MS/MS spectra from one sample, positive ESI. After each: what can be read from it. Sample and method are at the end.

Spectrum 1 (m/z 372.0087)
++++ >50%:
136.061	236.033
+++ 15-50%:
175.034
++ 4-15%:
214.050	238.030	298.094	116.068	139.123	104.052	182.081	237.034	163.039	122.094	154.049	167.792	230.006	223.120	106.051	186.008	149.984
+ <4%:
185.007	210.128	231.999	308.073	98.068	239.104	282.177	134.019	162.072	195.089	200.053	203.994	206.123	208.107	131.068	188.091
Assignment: Small ions: 139.123 C8H15N2+, 116.068 C5H10NO2+. tR 1.7 min.

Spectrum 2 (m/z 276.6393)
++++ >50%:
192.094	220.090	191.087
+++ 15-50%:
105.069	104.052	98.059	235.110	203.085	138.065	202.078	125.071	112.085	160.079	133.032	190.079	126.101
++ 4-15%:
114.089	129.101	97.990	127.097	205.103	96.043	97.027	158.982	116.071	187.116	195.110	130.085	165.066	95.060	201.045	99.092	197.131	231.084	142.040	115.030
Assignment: No confident match or formula. tR 1.9 min.

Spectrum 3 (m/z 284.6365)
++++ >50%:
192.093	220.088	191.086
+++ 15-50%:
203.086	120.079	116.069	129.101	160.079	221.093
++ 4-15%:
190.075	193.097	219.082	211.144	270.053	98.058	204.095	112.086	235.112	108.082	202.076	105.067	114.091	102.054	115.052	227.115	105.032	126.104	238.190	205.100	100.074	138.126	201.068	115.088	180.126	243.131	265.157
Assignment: No confident match or formula. tR 2.1 min.

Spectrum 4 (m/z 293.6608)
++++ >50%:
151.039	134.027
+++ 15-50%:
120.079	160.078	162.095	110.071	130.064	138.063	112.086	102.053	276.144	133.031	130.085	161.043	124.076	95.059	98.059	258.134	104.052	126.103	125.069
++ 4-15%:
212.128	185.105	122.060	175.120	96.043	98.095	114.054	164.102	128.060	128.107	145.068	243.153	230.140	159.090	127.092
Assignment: No confident match or formula. tR 3.7 min.

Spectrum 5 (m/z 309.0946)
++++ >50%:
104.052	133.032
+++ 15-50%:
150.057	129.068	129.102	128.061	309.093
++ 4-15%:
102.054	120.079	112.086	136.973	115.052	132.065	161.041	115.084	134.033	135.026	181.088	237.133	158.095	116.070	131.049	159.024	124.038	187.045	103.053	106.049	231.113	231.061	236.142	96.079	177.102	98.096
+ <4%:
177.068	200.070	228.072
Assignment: Small ions: 116.070 C5H10NO2+, 102.054 C4H8NO2+. tR 3.8 min.

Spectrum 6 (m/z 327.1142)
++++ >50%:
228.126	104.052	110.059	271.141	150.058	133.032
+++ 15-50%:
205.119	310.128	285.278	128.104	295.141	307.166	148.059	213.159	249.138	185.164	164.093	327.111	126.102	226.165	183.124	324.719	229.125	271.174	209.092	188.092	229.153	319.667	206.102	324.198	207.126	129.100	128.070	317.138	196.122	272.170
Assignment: Tentative formulas, best first: C18H19N2O2S+ 0.34. tR 4.0 min.

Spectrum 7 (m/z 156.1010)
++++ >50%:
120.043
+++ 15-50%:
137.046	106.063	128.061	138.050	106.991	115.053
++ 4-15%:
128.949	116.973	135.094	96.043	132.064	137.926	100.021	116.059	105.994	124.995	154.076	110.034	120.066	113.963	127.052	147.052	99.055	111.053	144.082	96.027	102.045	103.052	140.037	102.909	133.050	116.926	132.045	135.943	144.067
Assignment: Peaks explained: 106.063 C7H8N+, 96.043 C5H6NO+. Tentative composition C8H14NO2+. Much of the strong signal is not assigned to this ion. tR 4.0 min.

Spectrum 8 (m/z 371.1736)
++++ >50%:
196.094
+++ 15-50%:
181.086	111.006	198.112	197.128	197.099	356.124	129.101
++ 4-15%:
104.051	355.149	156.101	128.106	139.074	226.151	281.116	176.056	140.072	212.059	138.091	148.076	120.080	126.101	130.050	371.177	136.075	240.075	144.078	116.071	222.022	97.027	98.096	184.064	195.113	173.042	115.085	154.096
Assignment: Small ions: 116.071 C5H10NO2+, 115.085 C5H11N2O+, 98.096 C6H12N+. tR 4.1 min.

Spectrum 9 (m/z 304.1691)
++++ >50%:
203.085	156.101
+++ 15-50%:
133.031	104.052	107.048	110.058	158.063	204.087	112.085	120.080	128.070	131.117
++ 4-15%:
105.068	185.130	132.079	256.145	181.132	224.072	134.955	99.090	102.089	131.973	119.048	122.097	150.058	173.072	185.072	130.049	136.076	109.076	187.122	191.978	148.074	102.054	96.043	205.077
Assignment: Small ions: 122.097 C8H12N+, 102.054 C4H8NO2+, 99.090 C5H11N2+. tR 4.1 min.

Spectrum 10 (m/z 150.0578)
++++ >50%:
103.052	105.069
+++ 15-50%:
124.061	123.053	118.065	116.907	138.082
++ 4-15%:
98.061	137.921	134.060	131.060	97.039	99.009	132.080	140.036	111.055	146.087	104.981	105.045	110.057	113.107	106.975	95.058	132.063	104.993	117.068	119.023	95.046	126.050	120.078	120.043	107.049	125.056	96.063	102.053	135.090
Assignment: Small ions: 102.053 C4H8NO2+. tR 4.4 min.

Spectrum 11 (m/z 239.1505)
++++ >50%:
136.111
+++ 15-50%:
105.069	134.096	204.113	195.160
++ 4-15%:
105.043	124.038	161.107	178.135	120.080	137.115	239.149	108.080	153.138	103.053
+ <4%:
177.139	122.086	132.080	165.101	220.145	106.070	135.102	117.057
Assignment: Losses from the precursor: H2O + NH3 to 204.113, CO2 to 195.160. Tentative formulas, best first: C16H19N2+ 0.38; C11H19N4O2+ 0.37. tR 4.5 min.

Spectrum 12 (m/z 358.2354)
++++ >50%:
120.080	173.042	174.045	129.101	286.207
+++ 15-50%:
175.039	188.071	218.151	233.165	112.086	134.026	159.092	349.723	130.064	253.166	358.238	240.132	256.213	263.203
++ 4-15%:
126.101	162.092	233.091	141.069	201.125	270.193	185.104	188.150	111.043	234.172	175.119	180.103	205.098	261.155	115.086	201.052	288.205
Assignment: Small ions: 115.086 C5H11N2O+. tR 4.6 min.

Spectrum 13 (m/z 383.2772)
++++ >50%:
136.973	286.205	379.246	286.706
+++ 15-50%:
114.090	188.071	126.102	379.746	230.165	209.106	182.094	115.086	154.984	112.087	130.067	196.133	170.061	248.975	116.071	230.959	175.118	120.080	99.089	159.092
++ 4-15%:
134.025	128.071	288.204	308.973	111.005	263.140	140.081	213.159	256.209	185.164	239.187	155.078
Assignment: Small ions: 116.071 C5H10NO2+, 115.086 C5H11N2O+. tR 5.0 min.

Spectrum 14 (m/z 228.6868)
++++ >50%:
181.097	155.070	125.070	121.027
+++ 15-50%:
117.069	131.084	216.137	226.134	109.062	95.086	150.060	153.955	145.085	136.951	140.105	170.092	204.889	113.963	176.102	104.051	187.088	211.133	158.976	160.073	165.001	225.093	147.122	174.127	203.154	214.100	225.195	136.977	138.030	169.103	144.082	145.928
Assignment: Unknown. tR 5.0 min.

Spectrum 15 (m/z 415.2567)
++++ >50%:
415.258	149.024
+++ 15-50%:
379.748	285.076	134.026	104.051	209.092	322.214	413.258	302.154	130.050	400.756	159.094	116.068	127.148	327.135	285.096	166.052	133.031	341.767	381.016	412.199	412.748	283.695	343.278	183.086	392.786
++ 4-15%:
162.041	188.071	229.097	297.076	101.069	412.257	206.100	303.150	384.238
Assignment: Small ions: 127.148 C9H19+, 116.068 C5H10NO2+, 101.069 C4H9N2O+. tR 5.1 min.

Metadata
Source: Photorhabdus or Xenorhabdus
Acquired on: impact
Preparation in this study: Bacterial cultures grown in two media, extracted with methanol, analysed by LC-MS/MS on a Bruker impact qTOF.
Method: Bruker impact qTOF LC-MS/MS
Material: bacterial culture extract
Extract: methanol
Study: PhotoXeno Thai screen
